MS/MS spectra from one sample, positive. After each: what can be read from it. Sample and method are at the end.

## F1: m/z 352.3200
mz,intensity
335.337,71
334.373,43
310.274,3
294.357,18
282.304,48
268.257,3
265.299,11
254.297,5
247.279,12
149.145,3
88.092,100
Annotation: Tentative composition C22H42NO2+. A better scan would help confirm this. Much of the strong signal is not assigned to this ion. tR 1945 s.

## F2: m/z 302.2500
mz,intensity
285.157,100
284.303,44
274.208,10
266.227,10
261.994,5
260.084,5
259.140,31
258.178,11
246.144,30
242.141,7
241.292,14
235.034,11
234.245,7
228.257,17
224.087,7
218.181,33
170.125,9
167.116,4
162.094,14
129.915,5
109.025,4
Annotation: Tentative composition C18H33NNaO+. This ion alone may not settle the call. tR 1954 s.

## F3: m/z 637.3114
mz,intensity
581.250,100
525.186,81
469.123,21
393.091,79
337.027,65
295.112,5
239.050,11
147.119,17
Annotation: Tentative composition C33H51O8P2+. Likely class: Organic phosphoric acids and derivatives. tR 1958 s.
Peak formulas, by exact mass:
- 581.250: C29H43O8P2+ (C4H8 lost)
- 525.186: C25H35O8P2+
- 469.123: C21H27O8P2+
- 393.091: C15H23O8P2+
- 147.119: C11H15+
Chance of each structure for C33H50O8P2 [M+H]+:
- 0.17 CC(C)(C)c1ccc(OP2(=O)OCC3(CO2)COP(=O)(Oc2ccc(C(C)(C)C)cc2C(C)(C)C)OC3)c(C(C)(C)C)c1
- 0.83 something else

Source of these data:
Organism or sample type: Mus musculus
Mass spectrometer: LTQ Orbitrap Velos
Preparation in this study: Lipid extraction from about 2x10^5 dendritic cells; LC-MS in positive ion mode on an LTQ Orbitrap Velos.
Sample: material: dendritic cells; treatment: West Nile virus wild type (WNV-NY); time: 12 h; method: lipidomics, positive mode, LTQ Orbitrap Velos
Dataset: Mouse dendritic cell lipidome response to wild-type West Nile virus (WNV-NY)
